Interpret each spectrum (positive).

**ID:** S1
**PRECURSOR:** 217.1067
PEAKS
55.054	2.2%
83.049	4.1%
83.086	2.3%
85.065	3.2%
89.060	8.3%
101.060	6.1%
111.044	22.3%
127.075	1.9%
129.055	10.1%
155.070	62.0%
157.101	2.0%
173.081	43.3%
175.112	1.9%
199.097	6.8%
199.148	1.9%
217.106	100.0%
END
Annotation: Losses from the precursor: H2O to 199.097. Fragment formulas: 173.081 C8H13O4+, 155.070 C8H11O3+, 111.044 C6H7O2+. [M+H]+ of C10H16O5; a weak lead is Lactone G (AA-DEG), O=C1CCCCC(=O)OCCOCCO1 or something close to it. RT = 14.1 min.
Structure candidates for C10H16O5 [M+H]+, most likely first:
  Lactone G (AA-DEG), O=C1CCCCC(=O)OCCOCCO1: 0.47
  not listed: 0.53

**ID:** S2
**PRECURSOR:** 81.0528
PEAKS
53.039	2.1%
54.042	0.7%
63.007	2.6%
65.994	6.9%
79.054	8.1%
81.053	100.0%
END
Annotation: Best ion formula, uncertain: C5H6N+. The selected precursor is its M+1 isotope peak. RT = 14.2 min

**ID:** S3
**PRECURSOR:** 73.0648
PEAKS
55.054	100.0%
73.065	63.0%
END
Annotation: Losses from the precursor: H2O to 55.054. Likely formula C4H8O ([M+H]+, ion C4H9O+). Class: Organooxygen compounds. RT = 14.1 min.
Structure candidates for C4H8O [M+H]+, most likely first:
  Butanone, CCC(C)=O: 0.47
  2-methylpropanal, CC(C)C=O: 0.11
  not listed: 0.42

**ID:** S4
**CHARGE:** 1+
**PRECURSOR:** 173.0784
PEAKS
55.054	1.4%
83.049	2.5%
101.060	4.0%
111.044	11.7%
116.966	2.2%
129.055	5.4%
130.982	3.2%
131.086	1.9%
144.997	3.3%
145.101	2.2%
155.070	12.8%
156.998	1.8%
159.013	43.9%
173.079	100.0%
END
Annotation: Best ion formula, uncertain: C6H14NaO4+. This spectrum alone may not be enough to confirm it. RT = 14.2 min

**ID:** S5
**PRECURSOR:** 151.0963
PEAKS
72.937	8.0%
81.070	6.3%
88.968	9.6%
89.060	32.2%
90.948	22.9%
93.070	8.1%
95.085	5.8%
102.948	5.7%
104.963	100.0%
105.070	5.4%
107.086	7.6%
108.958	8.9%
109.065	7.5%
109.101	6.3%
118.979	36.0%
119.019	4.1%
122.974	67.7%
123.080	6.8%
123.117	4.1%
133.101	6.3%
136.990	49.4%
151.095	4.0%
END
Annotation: Likely formula C6H14O4 ([M+H]+, ion C6H15O4+). Much of the strong signal is not assigned to this ion. RT = 14.1 min

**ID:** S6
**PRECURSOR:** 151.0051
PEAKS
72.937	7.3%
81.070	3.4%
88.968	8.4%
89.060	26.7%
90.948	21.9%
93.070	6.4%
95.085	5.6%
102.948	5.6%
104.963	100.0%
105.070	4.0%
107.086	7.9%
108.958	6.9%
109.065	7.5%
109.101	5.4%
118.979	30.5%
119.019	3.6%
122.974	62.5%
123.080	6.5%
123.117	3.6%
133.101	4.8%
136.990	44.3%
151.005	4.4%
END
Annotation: Reads as inorganic or metal-containing ion. RT = 14.1 min

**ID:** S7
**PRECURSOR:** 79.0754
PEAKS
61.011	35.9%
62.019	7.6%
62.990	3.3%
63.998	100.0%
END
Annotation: Best ion formula, uncertain: C3H11O2+. Another ion of the same compound would help confirm this. RT = 14.1 min

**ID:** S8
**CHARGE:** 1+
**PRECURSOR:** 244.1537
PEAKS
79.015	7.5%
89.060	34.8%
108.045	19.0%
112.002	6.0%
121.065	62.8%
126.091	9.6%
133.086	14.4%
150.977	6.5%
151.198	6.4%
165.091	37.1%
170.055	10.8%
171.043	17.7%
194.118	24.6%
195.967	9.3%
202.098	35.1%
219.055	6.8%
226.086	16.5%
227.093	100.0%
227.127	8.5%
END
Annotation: Best ion formula, uncertain: C12H22NO4+. A better scan would help confirm this. RT = 14.2 min

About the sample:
Mass spectrometer: Q Exactive HF
Study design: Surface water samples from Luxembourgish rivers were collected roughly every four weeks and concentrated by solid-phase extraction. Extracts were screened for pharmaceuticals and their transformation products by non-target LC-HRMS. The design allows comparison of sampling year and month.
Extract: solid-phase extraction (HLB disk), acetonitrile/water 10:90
Material: river surface water
Method: LC-HRMS Q Exactive HF, positive mode
Setting: river, Luxembourg monitoring
Dataset: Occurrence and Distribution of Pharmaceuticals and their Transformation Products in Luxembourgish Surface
